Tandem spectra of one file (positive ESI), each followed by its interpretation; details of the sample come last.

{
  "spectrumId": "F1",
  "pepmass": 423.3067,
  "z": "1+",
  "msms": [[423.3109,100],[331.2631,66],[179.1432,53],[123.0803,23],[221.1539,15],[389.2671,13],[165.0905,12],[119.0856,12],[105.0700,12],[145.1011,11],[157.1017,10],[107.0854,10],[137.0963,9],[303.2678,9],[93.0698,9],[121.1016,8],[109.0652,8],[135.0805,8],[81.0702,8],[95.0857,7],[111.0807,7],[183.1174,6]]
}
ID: Small ions: 157.1017 C12H13+, 145.1011 C11H13+, 137.0963 C9H13O+, 135.0805 C9H11O+, 123.0803 C8H11O+, 121.1016 C9H13+, 119.0856 C9H11+, 111.0807 C7H11O+, 109.0652 C7H9O+, 107.0854 C8H11+, 105.0700 C8H9+, 95.0857 C7H11+, 93.0698 C7H9+, 81.0702 C6H9+. Retention 315 s.

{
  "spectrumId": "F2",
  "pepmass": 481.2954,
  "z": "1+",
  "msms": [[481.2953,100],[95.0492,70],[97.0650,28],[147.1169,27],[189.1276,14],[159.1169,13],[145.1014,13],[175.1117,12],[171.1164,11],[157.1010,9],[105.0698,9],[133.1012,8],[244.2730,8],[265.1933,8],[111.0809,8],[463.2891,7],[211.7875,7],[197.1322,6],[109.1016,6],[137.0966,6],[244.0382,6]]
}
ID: Likely Cucurbitacin D, CC(C)(O)C=CC(=O)C(C)(O)C1C(O)CC2(C)C3CC=C4C(CC(O)C(=O)C4(C)C)C3(C)C(=O)CC12C or a close isomer (C30H44O7, [M+H-2H2O]+). Class: Steroids and steroid derivatives. Confidence 0.72. Retention 222 s.
Annotated peaks: 95.0492 = C6H7O+ | 97.0650 = C6H9O+ | 105.0698 = C8H9+ | 109.1016 = C8H13+ | 111.0809 = C7H11O+ | 133.1012 = C10H13+ | 137.0966 = C9H13O+ | 145.1014 = C11H13+ | 147.1169 = C11H15+ | 157.1010 = C12H13+ | 159.1169 = C12H15+ | 171.1164 = C13H15+ | 175.1117 = C12H15O+ | 189.1276 = C13H17O+ | 197.1322 = C15H17+ | 481.2953 = C30H41O5+ (precursor)
Possible structures (probability): Cucurbitacin D, CC(C)(O)C=CC(=O)C(C)(O)C1C(O)CC2(C)C3CC=C4C(CC(O)C(=O)C4(C)C)C3(C)C(=O)CC12C as [M+H-2H2O]+ (24%) | C=C(C)C=CC(=O)C(C)(O)C1C(O)CC2(C)C3CC=C4C(CC(O)C(=O)C4(C)C)C3(C)C(=O)CC12C as [M+H-H2O]+ (13%) | none of these (63%)

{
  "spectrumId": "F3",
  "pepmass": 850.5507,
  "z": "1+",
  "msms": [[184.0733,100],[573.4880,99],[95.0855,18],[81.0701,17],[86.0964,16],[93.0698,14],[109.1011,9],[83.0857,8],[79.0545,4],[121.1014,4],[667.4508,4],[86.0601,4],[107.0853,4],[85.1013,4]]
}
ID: Small ions: 109.1011 C8H13+, 95.0855 C7H11+, 93.0698 C7H9+, 86.0964 C5H12N+, 83.0857 C6H11+, 81.0701 C6H9+. Retention 323 s.

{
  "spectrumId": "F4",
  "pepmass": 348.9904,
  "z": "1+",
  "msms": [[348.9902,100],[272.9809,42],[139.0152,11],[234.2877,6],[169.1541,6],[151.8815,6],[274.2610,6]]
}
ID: The ion is C9H18Cl3NaO4P+. A better scan would help confirm this. Retention 276 s.

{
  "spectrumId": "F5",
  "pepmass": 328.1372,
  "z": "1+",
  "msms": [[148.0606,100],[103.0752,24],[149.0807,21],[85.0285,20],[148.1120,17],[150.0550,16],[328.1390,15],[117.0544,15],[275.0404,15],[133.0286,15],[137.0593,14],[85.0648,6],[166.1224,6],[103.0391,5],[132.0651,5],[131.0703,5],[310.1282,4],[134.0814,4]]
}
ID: Best ion formula, uncertain: C15H22NO7+. Confidence 0.74. Retention 33 s.
Annotated peaks: 85.0285 = C4H5O2+ | 85.0648 = C5H9O+ | 103.0391 = C4H7O3+ | 103.0752 = C5H11O2+ | 117.0544 = C5H9O3+ | 131.0703 = C6H11O3+ | 132.0651 = C5H10NO3+ | 133.0286 = C8H5O2+ | 134.0814 = C5H12NO3+ | 137.0593 = C8H9O2+ | 148.0606 = C5H10NO4+ | 148.1120 = C10H14N+ | 149.0807 = C6H13O4+ | 150.0550 = C8H8NO2+ | 166.1224 = C10H16NO+ | 310.1282 = C15H20NO6+ (H2O lost) | 328.1390 = C15H22NO7+ (precursor)

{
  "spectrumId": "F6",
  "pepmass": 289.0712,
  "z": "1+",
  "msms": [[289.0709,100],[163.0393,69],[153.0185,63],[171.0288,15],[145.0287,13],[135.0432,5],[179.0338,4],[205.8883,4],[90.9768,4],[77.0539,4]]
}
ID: Likely Eriodictyol, O=C1CC(c2ccc(O)c(O)c2)Oc2cc(O)cc(O)c21 or a close isomer (C15H12O6, [M+H]+). Class: Linear 1,3-diarylpropanoids. Confidence 0.88. Retention 164 s.
Annotated peaks: 135.0432 = C8H7O2+ | 145.0287 = C9H5O2+ | 153.0185 = C7H5O4+ | 163.0393 = C9H7O3+ | 171.0288 = C7H7O5+ | 179.0338 = C9H7O4+ | 289.0709 = C15H13O6+ (precursor)
Possible structures for C15H12O6 [M+H]+ (probability): Eriodictyol, O=C1CC(c2ccc(O)c(O)c2)Oc2cc(O)cc(O)c21 (46%) | 2',3,4,4',6'-pentahydroxychalcone, O=C(C=Cc1ccc(O)c(O)c1)c1c(O)cc(O)cc1O (22%) | none of these (32%)

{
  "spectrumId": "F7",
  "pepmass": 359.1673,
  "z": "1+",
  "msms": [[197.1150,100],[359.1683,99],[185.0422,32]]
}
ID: C15H28NaO8+; most likely C15H28O8 as [M+Na]+. No structure assigned. A better scan would help confirm this. Confidence 0.87. Retention 139 s.
Annotated peaks: 185.0422 = C6H10NaO5+ | 197.1150 = C9H18NaO3+ | 359.1683 = C15H28NaO8+ (precursor)

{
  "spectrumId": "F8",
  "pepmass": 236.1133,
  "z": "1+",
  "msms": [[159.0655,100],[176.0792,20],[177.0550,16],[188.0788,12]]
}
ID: [M+NH4]+ of C9H14O6, probably triacetin, CC(=O)OCC(COC(C)=O)OC(C)=O. Confidence 0.79. Retention 115 s.
Annotated peaks: 159.0655 = C7H11O4+ (C2H7NO2 lost)
Possible structures for C9H14O6 [M+NH4]+ (probability): triacetin, CC(=O)OCC(COC(C)=O)OC(C)=O (79%) | 1,1-diacetyloxypropan-2-yl acetate, CC(=O)OC(C)C(OC(C)=O)OC(C)=O (7%) | none of these (14%)

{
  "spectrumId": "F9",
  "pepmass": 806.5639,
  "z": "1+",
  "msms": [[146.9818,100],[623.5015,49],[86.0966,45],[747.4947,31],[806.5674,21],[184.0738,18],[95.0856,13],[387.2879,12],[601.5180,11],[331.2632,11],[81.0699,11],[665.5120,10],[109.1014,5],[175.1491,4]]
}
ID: C44H82NNaO8P+; most likely C44H82NO8P as [M+Na]+. No structure assigned. A better scan would help confirm this. Confidence 0.72. Retention 327 s.
Annotated peaks: 81.0699 = C6H9+ | 86.0966 = C5H12N+ | 95.0856 = C7H11+ | 109.1014 = C8H13+ | 146.9818 = C2H5NaO4P+ | 175.1491 = C13H19+ | 331.2632 = C22H35O2+ | 387.2879 = C23H40NaO3+ | 747.4947 = C41H73NaO8P+ (C3H9N lost) | 806.5674 = C44H82NNaO8P+ (precursor)

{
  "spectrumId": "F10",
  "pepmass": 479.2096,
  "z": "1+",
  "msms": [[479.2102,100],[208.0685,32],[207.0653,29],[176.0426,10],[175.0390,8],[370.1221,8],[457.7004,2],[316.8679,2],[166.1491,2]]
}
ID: The ion is C19H36NaO12+. Another ion of the same compound would help confirm this. Retention 134 s.

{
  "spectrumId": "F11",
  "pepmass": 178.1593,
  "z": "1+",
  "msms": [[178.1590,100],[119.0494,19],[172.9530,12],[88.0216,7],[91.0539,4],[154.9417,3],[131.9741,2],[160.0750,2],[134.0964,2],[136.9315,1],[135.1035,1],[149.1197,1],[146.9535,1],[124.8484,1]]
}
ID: Best ion formula, uncertain: C12H20N+. The call may need more than this one scan. Retention 81 s.

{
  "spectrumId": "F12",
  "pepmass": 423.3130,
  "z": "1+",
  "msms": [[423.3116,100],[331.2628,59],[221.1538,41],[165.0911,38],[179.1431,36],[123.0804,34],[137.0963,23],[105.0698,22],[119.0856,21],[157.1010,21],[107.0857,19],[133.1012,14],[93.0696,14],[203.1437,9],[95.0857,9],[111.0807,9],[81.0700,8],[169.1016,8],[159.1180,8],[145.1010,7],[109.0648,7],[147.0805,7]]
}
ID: Best ion formula, uncertain: C25H43O5+. A better scan would help confirm this. Confidence 0.73. Retention 316 s.
Annotated peaks: 81.0700 = C6H9+ | 93.0696 = C7H9+ | 95.0857 = C7H11+ | 105.0698 = C8H9+ | 107.0857 = C8H11+ | 109.0648 = C7H9O+ | 111.0807 = C7H11O+ | 119.0856 = C9H11+ | 123.0804 = C8H11O+ | 133.1012 = C10H13+ | 137.0963 = C9H13O+ | 145.1010 = C11H13+ | 147.0805 = C10H11O+ | 157.1010 = C12H13+ | 165.0911 = C10H13O2+ | 169.1016 = C13H13+ | 179.1431 = C12H19O+ | 203.1437 = C14H19O+ | 221.1538 = C14H21O2+ | 331.2628 = C22H35O2+ (C3H8O3 lost) | 423.3116 = C25H43O5+ (precursor)
Possible structures for C25H42O5 [M+H]+ (probability): CCCCCc1oc(C=CCCCCCCCCC(=O)OCC(O)CO)c(C)c1C (in silico) (10%) | none of these (90%)

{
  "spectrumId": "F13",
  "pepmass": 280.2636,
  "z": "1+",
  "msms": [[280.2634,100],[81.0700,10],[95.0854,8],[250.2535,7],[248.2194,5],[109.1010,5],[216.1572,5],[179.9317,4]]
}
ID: C18H34NO+; most likely C18H33NO as [M+H]+. No structure assigned. Confidence 0.81. Retention 296 s.
Annotated peaks: 81.0700 = C6H9+ | 95.0854 = C7H11+ | 109.1010 = C8H13+ | 250.2535 = C17H32N+ (CH2O lost) | 280.2634 = C18H34NO+ (precursor)

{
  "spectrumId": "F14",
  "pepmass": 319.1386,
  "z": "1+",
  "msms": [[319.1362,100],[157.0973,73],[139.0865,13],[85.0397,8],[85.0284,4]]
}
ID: Small ions: 157.0973 C7H13N2O2+, 139.0865 C7H11N2O+, 85.0397 C3H5N2O+, 85.0284 C4H5O2+. Retention 36 s.

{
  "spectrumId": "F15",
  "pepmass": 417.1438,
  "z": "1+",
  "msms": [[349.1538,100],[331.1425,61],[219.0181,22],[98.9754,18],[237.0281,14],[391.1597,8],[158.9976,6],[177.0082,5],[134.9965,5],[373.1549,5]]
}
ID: Reads as metal adduct ion. Confidence 0.74. Retention 216 s.

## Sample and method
Source: Cucumis melo
Acquired on: Q Exactive
Study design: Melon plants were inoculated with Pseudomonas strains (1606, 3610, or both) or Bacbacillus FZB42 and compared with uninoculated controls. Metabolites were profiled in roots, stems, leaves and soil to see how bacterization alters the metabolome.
Sample: treatment: uninoculated control; material: leaf 2
Title: bacterized plants
